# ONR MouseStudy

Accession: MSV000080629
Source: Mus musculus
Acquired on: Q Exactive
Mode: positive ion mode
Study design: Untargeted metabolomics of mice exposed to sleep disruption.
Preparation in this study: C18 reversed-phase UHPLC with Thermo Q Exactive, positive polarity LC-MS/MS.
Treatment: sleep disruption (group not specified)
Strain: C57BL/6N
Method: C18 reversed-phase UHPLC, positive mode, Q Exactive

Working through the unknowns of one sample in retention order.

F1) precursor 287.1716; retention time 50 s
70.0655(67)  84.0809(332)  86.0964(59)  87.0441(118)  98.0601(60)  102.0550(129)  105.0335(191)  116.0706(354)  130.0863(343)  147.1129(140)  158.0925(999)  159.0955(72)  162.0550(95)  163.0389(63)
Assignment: By mass alone: 116.0706 C5H10NO2+, 102.0550 C4H8NO2+, 87.0441 C4H7O2+, 86.0964 C5H12N+, 84.0809 C5H10N+, 70.0655 C4H8N+. Ranked ion formulas (unconfirmed): C12H23N4O4+ (93% of fragment height). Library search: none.

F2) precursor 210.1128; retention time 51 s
82.0650(82)(C5H8N+)  84.0809(262)(C5H10N+)  87.0442(282)(C4H7O2+)  110.0598(110)(C6H8NO+)  110.0711(136)  124.0757(648)(C7H10NO+ loss of C4H6O2)  126.0219(113)  148.1114(120)(C10H14N+ loss of CH2O3)  156.1153(999)  165.0537(81)(C9H9O3+ loss of C2H7N)  167.0695(82)(C9H11O3+ loss of C2H5N)  179.1178(101)  192.1011(97)(C11H14NO2+ loss of H2O)  210.1118(951)(C11H16NO3+ precursor)
Assignment: Likely formula C11H15NO3 ([M+H]+, ion C11H16NO3+). Confidence 0.82.

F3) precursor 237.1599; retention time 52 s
55.0548(254)(C4H7+)  58.0657(62)(C3H8N+)  72.0810(81)(C4H10N+)  83.0492(136)(C5H7O+)  84.0809(129)(C5H10N+)  101.0597(457)(C5H9O2+)  121.0648(265)(C8H9O+)  123.0915(100)(C7H11N2+)  132.0475(93)  137.1073(654)(C8H13N2+)  192.0763(114)  213.9221(72)  220.1334(77)(C13H18NO2+ loss of NH3)  237.1597(999)(C13H21N2O2+ precursor)
Assignment: Best ion formula, uncertain: C13H21N2O2+. Confidence 0.75.

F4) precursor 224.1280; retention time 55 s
58.0656(128)(C3H8N+)  79.0543(99)(C6H7+)  84.0809(172)(C5H10N+)  87.0442(123)(C4H7O2+)  93.0698(240)(C7H9+)  119.0492(104)(C8H7O+)  120.0808(579)(C8H10N+)  121.0648(159)(C8H9O+)  123.0441(116)(C7H7O2+)  136.0757(572)(C8H10NO+ loss of C4H8O2)  165.0546(743)(C9H9O3+ loss of C3H9N)  166.0863(312)(C9H12NO2+ loss of C3H6O)  182.0812(146)(C9H12NO3+ loss of C3H6)  224.1279(999)(C12H18NO3+ precursor)
Assignment: The ion is C12H18NO3+. This scan alone may not settle the call. Confidence 0.95.

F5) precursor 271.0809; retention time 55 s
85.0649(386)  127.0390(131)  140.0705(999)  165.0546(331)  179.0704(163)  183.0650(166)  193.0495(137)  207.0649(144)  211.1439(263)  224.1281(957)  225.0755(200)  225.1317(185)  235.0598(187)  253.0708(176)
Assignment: Losses from the precursor: H2O to 253.0708, 2 H2O to 235.0598, CH2O2 to 225.0755, CH2O2 + H2O to 207.0649. No confident formula. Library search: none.

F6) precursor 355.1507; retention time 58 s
70.0653(211)(C4H8N+)  84.0809(280)(C5H10N+)  86.0965(107)(C5H12N+)  110.0715(121)  116.0706(123)(C5H10NO2+)  122.0598(142)(C7H8NO+)  130.0862(92)(C6H12NO2+)  150.0548(229)(C8H8NO2+)  152.0706(999)(C8H10NO2+)  164.0707(121)(C9H10NO2+)  170.0812(558)(C8H12NO3+)  182.0814(94)(C9H12NO3+)  302.1014(107)(C16H16NO5+ loss of 2 H2O + NH3)  310.1752(192)
Assignment: Likely formula C16H22N2O7 ([M+H]+, ion C16H23N2O7+). Confidence 0.81.

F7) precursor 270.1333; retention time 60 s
70.0655(308)(C4H8N+)  72.0811(173)(C4H10N+)  84.0809(291)(C5H10N+)  85.0650(134)(C5H9O+)  86.0967(186)(C5H12N+)  114.0660(107)  140.0705(345)(C7H10NO2+)  165.0549(171)(C9H9O3+)  207.1126(141)  211.1445(141)  224.1279(317)(C12H18NO3+ loss of CH2O2)  235.0598(113)  251.1391(513)  270.1331(999)(C13H20NO5+ precursor)
Assignment: Likely formula C13H19NO5 ([M+H]+, ion C13H20NO5+). This scan alone may not settle the call. Confidence 0.73.

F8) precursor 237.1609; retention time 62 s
82.0652(105)(C5H8N+)  84.0808(104)(C5H10N+)  114.0549(124)(C5H8NO2+)  114.0913(78)(C6H12NO+)  120.0807(306)(C8H10N+)  137.1072(155)(C8H13N2+)  142.0498(218)  164.0707(69)(C9H10NO2+ loss of C4H11N)  166.0863(365)(C9H12NO2+ loss of C4H9N)  192.0654(512)  192.1012(72)(C11H14NO2+ loss of C2H7N)  213.9224(62)  221.1285(248)(C12H17N2O2+ loss of CH4)  237.1598(999)(C13H21N2O2+ precursor)
Assignment: Best ion formula, uncertain: C13H21N2O2+. Confidence 0.65.

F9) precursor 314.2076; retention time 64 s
70.0655(214)(C4H8N+)  72.0811(170)(C4H10N+)  84.0808(488)(C5H10N+)  86.0965(168)(C5H12N+)  110.0714(168)(C5H8N3+)  116.0706(158)(C5H10NO2+)  123.0438(142)(C7H7O2+)  130.0862(120)(C6H12NO2+)  208.0966(135)  236.0919(174)  269.1859(430)(C14H25N2O3+ loss of CH3NO)  278.1013(191)  295.0964(110)  314.2064(999)(C15H28N3O4+ precursor)
Assignment: The ion is C15H28N3O4+. This scan alone may not settle the call. Confidence 0.93.

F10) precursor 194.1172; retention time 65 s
58.0656(137)(C3H8N+)  70.0654(32)(C4H8N+)  84.0807(54)(C5H10N+)  107.0493(57)(C7H7O+ loss of C4H9NO)  123.0440(29)(C7H7O2+ loss of C4H9N)  135.0440(509)(C8H7O2+ loss of C3H9N)  136.0473(43)  145.0284(39)  149.0603(65)(C9H9O2+ loss of C2H7N)  153.0546(27)  166.0503(30)  170.9731(49)  177.0545(76)  194.1174(999)(C11H16NO2+ precursor)
Assignment: Likely formula C11H15NO2 ([M+H]+, ion C11H16NO2+). Confidence 0.82.

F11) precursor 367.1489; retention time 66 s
70.0654(638)(C4H8N+)  72.0810(414)(C4H10N+)  84.0809(999)(C5H10N+)  114.0660(468)  116.0705(452)(C5H10NO2+)  122.0712(874)  123.0795(502)(C8H11O+)  130.0863(690)(C6H12NO2+)  142.0497(373)(C6H8NO3+)  144.0804(735)(C10H10N+)  188.0703(518)(C11H10NO2+)  229.0973(501)(C13H13N2O2+)  230.0803(669)(C13H12NO3+)  367.1486(618)(C17H23N2O7+ precursor)
Assignment: Tentatively 1-beta-D-Glucopyranosyl-L-tryptophan, NC(Cc1cn(C2OC(CO)C(O)C(O)C2O)c2ccccc12)C(=O)O or a related isomer (C17H22N2O7, [M+H]+). Confidence 0.68.
Structure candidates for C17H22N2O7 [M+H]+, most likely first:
0.20 1-beta-D-Glucopyranosyl-L-tryptophan, NC(Cc1cn(C2OC(CO)C(O)C(O)C2O)c2ccccc12)C(=O)O
0.07 Tryptophan 2-C-mannoside, NC(Cc1c(C2OC(CO)C(O)C(O)C2O)[nH]c2ccccc12)C(=O)O
0.73 none of these

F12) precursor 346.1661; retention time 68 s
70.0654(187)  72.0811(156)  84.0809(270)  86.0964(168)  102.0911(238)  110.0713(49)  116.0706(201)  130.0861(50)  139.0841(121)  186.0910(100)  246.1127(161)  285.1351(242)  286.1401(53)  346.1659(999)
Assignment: By mass alone: 116.0706 C5H10NO2+, 86.0964 C5H12N+, 84.0809 C5H10N+, 72.0811 C4H10N+, 70.0654 C4H8N+. No confident formula. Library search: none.

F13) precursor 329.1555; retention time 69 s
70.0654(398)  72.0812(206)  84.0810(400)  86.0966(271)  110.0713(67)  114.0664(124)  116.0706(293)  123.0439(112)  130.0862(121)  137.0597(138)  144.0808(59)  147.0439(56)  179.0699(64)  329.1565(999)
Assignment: By mass alone: 116.0706 C5H10NO2+, 86.0966 C5H12N+, 84.0810 C5H10N+, 72.0812 C4H10N+, 70.0654 C4H8N+. Ranked ion formulas (unconfirmed): C11H25N2O9+ (93% of fragment height). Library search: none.

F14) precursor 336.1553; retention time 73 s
60.0561(352)  70.0655(172)(C4H8N+)  84.0808(226)(C5H10N+)  86.0966(137)(C5H12N+)  116.0706(148)(C5H10NO2+)  127.0866(151)(C6H11N2O+)  132.0656(138)(C5H10NO3+)  246.1242(200)(C13H16N3O2+ loss of C3H6O3)  258.1230(470)(C14H16N3O2+ loss of C2H6O3)  276.1337(999)(C14H18N3O3+ loss of C2H4O2)  277.1373(175)  300.1324(250)(C16H18N3O3+ loss of 2 H2O)  318.1441(405)(C16H20N3O4+ loss of H2O)  336.1536(270)(C16H22N3O5+ precursor)
Assignment: Likely formula C16H21N3O5 ([M+H]+, ion C16H22N3O5+). Confidence 0.73.

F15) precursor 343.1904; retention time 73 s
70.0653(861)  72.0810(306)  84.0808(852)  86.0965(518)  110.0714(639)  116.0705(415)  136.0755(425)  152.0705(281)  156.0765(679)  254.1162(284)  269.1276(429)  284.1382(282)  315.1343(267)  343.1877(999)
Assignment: By mass alone: 116.0705 C5H10NO2+, 86.0965 C5H12N+, 84.0808 C5H10N+, 72.0810 C4H10N+, 70.0653 C4H8N+. No confident formula. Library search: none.

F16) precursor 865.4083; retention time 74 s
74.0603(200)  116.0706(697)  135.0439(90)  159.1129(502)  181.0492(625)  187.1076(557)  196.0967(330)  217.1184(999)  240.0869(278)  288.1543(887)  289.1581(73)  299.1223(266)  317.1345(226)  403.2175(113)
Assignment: By mass alone: 116.0706 C5H10NO2+, 74.0603 C3H8NO+. No confident formula. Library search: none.

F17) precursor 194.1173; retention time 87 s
58.0656(136)(C3H8N+)  84.0809(44)(C5H10N+)  89.0597(30)  95.0490(37)(C6H7O+ loss of C5H9NO)  105.0699(31)(C8H9+ loss of C3H7NO2)  107.0490(31)(C7H7O+ loss of C4H9NO)  119.0853(30)(C9H11+ loss of C2H5NO2)  135.0439(489)(C8H7O2+ loss of C3H9N)  136.0473(55)  149.0593(35)(C9H9O2+ loss of C2H7N)  170.9728(29)  175.1479(31)  177.0546(152)  194.1173(999)(C11H16NO2+ precursor)
Assignment: Likely formula C11H15NO2 ([M+H]+, ion C11H16NO2+). Confidence 0.86.

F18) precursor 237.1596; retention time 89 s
55.0547(199)(C4H7+)  58.0656(91)(C3H8N+)  83.0494(87)(C5H7O+)  84.0809(264)(C5H10N+)  86.0965(111)(C5H12N+)  101.0597(295)(C5H9O2+)  137.1074(509)(C8H13N2+)  160.0790(265)  176.0706(115)  176.1438(119)(C12H18N+ loss of CH3NO2)  178.0495(116)  191.0926(79)  227.0237(86)  237.1597(999)(C13H21N2O2+ precursor)
Assignment: Best ion formula, uncertain: C13H21N2O2+. Confidence 0.85.

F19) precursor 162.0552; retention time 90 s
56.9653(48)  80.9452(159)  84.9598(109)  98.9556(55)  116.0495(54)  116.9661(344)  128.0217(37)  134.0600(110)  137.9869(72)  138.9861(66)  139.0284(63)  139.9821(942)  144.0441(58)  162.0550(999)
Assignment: The ion is C9H8NO2+. May be an in-source fragment. Some main peaks are unassigned, so the spectrum may be mixed.

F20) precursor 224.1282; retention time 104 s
58.0655(80)(C3H8N+)  79.0544(86)(C6H7+)  84.0808(142)(C5H10N+)  93.0699(210)(C7H9+)  107.0856(122)(C8H11+)  110.0600(239)(C6H8NO+)  119.0856(153)(C9H11+)  121.0647(122)(C8H9O+)  121.1011(77)  155.0704(130)(C8H11O3+ loss of C4H7N)  161.1325(279)  165.0546(232)(C9H9O3+ loss of C3H9N)  207.1377(144)  224.1280(999)(C12H18NO3+ precursor)
Assignment: Best ion formula, uncertain: C12H18NO3+. Confidence 0.78.

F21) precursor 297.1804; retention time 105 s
55.0547(37)(C4H7+)  70.0655(80)(C4H8N+)  84.0809(125)(C5H10N+)  85.0397(34)(C3H5N2O+)  86.0965(50)(C5H12N+)  97.0761(87)(C5H9N2+)  101.0597(44)(C5H9O2+)  110.0712(39)  114.0662(48)  116.0705(41)(C5H10NO2+)  130.0861(31)(C6H12NO2+)  197.1283(135)(C10H17N2O2+)  280.1652(37)  297.1797(999)(C15H25N2O4+ precursor)
Assignment: Best ion formula, uncertain: C15H25N2O4+. This scan alone may not settle the call. Confidence 0.79.

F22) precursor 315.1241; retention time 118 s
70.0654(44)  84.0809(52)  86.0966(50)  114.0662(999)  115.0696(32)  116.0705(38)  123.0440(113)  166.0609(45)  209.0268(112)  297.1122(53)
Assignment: Best ion formula, uncertain: C18H19O5+. This ion alone may not settle the call.

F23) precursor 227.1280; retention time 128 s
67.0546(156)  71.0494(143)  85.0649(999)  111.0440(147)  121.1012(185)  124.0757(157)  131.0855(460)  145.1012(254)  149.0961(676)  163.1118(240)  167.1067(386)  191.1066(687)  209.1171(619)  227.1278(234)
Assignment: Losses from the precursor: H2O to 209.1171, 2 H2O to 191.1066, C2H4O2 to 167.1067, CH2O2 + H2O to 163.1118. By mass alone: 67.0546 C5H7+. No confident formula. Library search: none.

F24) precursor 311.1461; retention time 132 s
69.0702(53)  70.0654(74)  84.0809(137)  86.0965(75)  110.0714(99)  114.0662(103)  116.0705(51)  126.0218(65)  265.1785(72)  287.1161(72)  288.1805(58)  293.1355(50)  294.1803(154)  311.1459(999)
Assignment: Losses from the precursor: H2O to 293.1355. By mass alone: 116.0705 C5H10NO2+, 86.0965 C5H12N+, 84.0809 C5H10N+, 70.0654 C4H8N+, 69.0702 C5H9+. No confident formula. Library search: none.

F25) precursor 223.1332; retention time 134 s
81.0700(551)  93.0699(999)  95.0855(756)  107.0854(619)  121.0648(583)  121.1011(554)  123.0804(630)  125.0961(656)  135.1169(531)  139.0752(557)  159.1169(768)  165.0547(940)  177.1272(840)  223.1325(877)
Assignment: Losses from the precursor: CH2O2 to 177.1272, CH2O2 + H2O to 159.1169. By mass alone: 159.1169 C12H15+, 135.1169 C10H15+, 107.0854 C8H11+, 95.0855 C7H11+, 93.0699 C7H9+, 81.0700 C6H9+. No confident formula. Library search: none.

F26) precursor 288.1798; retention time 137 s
81.0701(319)(C6H9+)  84.0808(351)  95.0855(290)(C7H11+)  107.0856(250)(C8H11+)  109.1012(281)(C8H13+)  128.0704(235)  133.1012(339)  150.0913(300)(C9H12NO+)  193.1222(289)(C12H17O2+ loss of C2H9NO3)  211.1325(274)(C12H19O3+ loss of C2H7NO2)  233.1537(343)  251.1640(999)  252.1674(271)  269.1735(233)
Assignment: Best ion formula, uncertain: C14H26NO5+. Confidence 0.78.

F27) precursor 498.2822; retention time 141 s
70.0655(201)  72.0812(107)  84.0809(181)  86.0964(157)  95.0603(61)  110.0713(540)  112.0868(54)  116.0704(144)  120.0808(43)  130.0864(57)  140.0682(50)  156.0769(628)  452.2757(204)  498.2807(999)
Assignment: Best ion formula, uncertain: C22H45NO9P+. This spectrum alone may not be enough to confirm it.

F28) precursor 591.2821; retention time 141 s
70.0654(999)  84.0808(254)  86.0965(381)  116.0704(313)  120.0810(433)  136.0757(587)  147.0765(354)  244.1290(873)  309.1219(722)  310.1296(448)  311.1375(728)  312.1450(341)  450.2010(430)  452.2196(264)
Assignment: By mass alone: 120.0810 C8H10N+, 116.0704 C5H10NO2+, 86.0965 C5H12N+, 84.0808 C5H10N+, 70.0654 C4H8N+. No confident formula. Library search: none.

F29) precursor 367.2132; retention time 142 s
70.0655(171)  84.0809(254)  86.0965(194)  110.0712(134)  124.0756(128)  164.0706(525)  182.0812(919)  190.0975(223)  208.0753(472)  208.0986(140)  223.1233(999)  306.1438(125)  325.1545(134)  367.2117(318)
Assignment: By mass alone: 86.0965 C5H12N+, 84.0809 C5H10N+, 70.0655 C4H8N+. No confident formula. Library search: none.
